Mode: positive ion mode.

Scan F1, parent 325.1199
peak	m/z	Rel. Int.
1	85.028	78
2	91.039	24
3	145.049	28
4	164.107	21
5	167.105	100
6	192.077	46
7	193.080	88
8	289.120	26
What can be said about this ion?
Fragments with one fitting formula: 91.039 C3H7O3+, 85.028 C4H5O2+. Observed at 0.5 min.

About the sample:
Study organism: Homo sapiens
Mass spectrometer: Q Exactive
Extract: ethanol
Material: surface swab
Setting: house
Title: Homechem LCMS data
